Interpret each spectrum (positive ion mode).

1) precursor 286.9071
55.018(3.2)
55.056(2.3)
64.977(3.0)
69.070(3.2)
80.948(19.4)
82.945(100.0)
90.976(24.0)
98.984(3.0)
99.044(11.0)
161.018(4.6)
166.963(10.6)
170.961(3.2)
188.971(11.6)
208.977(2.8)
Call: Reads as inorganic or metal-containing ion. Estimated probability 0.80. Elutes at 543 s.

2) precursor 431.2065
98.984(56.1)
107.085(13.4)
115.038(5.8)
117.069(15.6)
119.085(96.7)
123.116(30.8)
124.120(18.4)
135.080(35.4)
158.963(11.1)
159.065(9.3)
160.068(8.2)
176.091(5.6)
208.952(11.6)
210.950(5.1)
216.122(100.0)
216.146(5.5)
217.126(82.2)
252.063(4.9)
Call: Small ions: 159.065 C7H11O4+, 135.080 C9H11O+, 123.116 C9H15+, 119.085 C9H11+, 117.069 C9H9+, 115.038 C5H7O3+, 107.085 C8H11+. Formula: undetermined. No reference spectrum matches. Elutes at 563 s.

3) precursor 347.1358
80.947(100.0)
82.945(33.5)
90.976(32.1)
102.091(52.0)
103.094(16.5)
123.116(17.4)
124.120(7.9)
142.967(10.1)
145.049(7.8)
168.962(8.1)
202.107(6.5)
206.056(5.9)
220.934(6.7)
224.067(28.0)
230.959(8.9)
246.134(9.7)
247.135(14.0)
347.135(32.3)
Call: Small ions: 145.049 C6H9O4+, 123.116 C9H15+, 102.091 C5H12NO+. Formula: undetermined. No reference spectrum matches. Elutes at 552 s.

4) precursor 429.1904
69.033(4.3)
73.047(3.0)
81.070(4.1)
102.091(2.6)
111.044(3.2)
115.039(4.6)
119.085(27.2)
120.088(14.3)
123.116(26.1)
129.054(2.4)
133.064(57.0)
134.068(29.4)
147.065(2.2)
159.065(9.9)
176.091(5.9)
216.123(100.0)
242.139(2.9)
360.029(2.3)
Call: Tentative composition C24H29O7+. This ion alone may not settle the call. Some main peaks are unassigned, so the spectrum may be mixed. Elutes at 585 s.

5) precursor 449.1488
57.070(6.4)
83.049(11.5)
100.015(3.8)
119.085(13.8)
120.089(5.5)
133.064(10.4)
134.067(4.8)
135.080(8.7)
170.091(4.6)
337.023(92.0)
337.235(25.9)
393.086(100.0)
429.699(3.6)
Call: Precursor loses C4H8 to 393.086. Small ions: 135.080 C9H11O+, 119.085 C9H11+, 83.049 C5H7O+, 57.070 C4H9+. Candidate ion formulas, none certain: C28H21N2O4+ (78% of fragment height). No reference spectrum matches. Elutes at 634 s.

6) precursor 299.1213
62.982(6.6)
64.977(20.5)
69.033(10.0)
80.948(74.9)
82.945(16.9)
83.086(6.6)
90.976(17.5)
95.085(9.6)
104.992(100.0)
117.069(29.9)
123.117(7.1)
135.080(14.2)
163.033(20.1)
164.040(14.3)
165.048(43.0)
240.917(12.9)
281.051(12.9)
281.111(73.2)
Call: Precursor loses H2O to 281.111. Small ions: 135.080 C9H11O+, 117.069 C9H9+, 95.085 C7H11+, 83.086 C6H11+, 69.033 C4H5O+. Formula: undetermined. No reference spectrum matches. Elutes at 515 s.

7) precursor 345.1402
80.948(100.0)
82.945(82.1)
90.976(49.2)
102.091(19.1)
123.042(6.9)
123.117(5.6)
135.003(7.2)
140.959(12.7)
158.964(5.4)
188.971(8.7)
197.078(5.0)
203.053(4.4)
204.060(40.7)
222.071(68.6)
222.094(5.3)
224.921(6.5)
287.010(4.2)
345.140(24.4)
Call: Small ions: 123.117 C9H15+, 102.091 C5H12NO+. Formula: undetermined. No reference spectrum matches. Elutes at 512 s.

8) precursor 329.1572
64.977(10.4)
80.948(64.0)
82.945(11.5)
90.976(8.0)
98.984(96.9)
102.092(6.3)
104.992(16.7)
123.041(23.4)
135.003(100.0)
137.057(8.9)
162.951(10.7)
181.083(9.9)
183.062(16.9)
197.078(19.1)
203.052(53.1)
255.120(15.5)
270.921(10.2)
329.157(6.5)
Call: Small ions: 102.092 C5H12NO+. Formula: undetermined. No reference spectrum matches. Elutes at 417 s.

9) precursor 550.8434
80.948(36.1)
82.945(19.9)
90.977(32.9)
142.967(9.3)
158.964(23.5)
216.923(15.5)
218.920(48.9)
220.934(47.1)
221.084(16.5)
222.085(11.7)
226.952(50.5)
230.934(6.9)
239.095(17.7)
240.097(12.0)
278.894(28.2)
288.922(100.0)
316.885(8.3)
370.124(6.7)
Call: Reads as inorganic or metal-containing ion. Estimated probability 0.65. Elutes at 414 s.

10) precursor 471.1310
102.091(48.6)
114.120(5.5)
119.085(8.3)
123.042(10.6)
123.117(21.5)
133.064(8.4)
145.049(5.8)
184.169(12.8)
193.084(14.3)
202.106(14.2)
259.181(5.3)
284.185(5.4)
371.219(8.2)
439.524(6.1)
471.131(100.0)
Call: Small ions: 145.049 C6H9O4+, 123.117 C9H15+, 119.085 C9H11+, 102.091 C5H12NO+. Formula: undetermined. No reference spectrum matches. Elutes at 606 s.

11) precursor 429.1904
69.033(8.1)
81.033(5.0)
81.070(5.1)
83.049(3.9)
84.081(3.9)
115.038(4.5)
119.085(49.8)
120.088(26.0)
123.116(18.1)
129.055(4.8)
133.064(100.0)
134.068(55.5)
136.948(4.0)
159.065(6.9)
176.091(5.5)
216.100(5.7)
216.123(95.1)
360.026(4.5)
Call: Tentative composition C24H29O7+. This ion alone may not settle the call. Some main peaks are unassigned, so the spectrum may be mixed. Elutes at 622 s.

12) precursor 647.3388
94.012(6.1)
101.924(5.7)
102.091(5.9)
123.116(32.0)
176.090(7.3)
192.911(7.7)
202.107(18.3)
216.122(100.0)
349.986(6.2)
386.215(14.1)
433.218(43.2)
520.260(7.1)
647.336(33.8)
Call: Small ions: 123.116 C9H15+, 102.091 C5H12NO+. Formula: undetermined. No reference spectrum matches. Elutes at 578 s.

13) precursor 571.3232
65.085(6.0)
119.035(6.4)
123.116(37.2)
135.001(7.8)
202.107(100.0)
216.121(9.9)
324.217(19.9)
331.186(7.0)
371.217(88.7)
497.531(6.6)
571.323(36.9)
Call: Small ions: 123.116 C9H15+, 119.035 C5H3N4+. Formula: undetermined. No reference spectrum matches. Elutes at 444 s.

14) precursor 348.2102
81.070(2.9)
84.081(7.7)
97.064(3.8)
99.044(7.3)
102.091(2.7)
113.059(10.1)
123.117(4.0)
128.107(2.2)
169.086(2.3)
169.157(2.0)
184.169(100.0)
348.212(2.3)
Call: Small ions: 113.059 C6H9O2+, 99.044 C5H7O2+, 84.081 C5H10N+. Formula: undetermined. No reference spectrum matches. Elutes at 591 s.

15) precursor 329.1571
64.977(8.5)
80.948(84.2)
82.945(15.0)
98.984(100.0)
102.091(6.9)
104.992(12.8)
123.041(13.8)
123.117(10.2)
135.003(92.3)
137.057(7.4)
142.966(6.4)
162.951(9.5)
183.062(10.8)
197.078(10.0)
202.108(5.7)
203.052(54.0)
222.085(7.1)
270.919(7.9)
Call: Small ions: 123.117 C9H15+, 102.091 C5H12NO+. Formula: undetermined. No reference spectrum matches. Elutes at 530 s.

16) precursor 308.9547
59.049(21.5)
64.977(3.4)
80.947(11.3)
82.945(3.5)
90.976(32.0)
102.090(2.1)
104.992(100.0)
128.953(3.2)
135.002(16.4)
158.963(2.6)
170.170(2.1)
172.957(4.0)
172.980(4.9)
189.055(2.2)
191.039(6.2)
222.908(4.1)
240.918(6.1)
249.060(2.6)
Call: Small ions: 59.049 C3H7O+. Candidate ion formulas, none certain: C10H4F2KN2O3S+ (49% of fragment height). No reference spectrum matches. Elutes at 430 s.

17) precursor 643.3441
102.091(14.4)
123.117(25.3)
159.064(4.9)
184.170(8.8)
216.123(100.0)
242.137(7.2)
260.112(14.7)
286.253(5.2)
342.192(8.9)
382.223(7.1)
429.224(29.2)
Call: Small ions: 123.117 C9H15+, 102.091 C5H12NO+. Formula: undetermined. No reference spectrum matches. Elutes at 455 s.

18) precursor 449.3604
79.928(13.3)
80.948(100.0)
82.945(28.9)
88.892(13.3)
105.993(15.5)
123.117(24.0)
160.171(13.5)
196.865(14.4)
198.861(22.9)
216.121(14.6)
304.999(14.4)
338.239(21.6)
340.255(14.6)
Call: The ion is C26H50NaO4+. This ion alone may not settle the call. Some main peaks are unassigned, so the spectrum may be mixed. Elutes at 489 s.

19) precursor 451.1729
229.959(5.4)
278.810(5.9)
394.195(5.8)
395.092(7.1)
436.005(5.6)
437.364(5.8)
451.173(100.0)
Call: Tentative composition C24H28NaO7+. This ion alone may not settle the call. Elutes at 654 s.

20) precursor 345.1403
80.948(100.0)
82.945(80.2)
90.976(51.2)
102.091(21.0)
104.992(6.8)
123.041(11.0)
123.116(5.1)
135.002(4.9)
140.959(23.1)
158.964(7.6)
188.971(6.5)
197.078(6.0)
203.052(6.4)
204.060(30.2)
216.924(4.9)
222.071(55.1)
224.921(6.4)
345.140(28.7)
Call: Small ions: 123.116 C9H15+, 102.091 C5H12NO+. Formula: undetermined. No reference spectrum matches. Elutes at 418 s.

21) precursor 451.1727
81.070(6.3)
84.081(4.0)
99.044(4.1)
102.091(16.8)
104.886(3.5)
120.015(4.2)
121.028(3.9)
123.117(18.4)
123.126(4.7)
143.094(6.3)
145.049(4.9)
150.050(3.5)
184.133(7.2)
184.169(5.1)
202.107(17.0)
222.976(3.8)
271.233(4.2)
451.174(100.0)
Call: Small ions: 123.117 C9H15+, 102.091 C5H12NO+, 99.044 C5H7O2+, 81.070 C6H9+. Formula: undetermined. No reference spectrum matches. Elutes at 586 s.

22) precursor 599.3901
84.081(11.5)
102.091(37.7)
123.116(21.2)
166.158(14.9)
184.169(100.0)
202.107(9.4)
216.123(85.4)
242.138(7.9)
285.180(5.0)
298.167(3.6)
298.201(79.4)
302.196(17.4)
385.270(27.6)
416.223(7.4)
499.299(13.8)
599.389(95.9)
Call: Candidate ion formulas, none certain: C31H55N2O9+ (89% of fragment height). Under C31H55N2O9+: fragment formulas: 499.299 C25H43N2O8+, 302.196 C15H28NO5+, 298.201 C16H28NO4+, 285.180 C14H25N2O4+, 242.138 C12H20NO4+, 216.123 C10H18NO4+, 202.107 C9H16NO4+, 184.169 C11H22NO+, 166.158 C11H20N+, 123.116 C9H15+, 102.091 C5H12NO+, 84.081 C5H10N+. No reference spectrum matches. Elutes at 571 s.

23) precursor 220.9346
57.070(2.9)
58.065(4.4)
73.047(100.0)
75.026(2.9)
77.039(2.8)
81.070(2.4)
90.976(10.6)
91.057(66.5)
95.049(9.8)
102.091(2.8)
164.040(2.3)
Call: Reads as siloxane background ion. Estimated probability 0.95. Elutes at 546 s.

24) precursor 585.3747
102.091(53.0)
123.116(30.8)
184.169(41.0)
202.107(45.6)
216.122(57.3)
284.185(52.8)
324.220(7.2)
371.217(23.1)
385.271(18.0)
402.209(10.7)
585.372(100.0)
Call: Tentative composition C30H53N2O9+. Estimated probability 0.59. Elutes at 511 s.
Fragment ions: 102.091 C5H12NO+ | 123.116 C9H15+ | 184.169 C11H22NO+ | 202.107 C9H16NO4+ | 216.122 C10H18NO4+ | 284.185 C15H26NO4+ | 371.217 C18H31N2O6+ | 585.372 C30H53N2O9+ precursor

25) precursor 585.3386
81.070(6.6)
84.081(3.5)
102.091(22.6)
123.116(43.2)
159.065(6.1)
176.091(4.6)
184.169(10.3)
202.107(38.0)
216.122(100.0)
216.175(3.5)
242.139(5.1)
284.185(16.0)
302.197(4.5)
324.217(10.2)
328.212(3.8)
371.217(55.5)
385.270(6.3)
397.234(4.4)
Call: Small ions: 123.116 C9H15+, 102.091 C5H12NO+, 81.070 C6H9+. Formula: undetermined. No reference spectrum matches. Elutes at 582 s.

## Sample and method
Source: Homo sapiens
Instrument: Orbitrap Eclipse
Material: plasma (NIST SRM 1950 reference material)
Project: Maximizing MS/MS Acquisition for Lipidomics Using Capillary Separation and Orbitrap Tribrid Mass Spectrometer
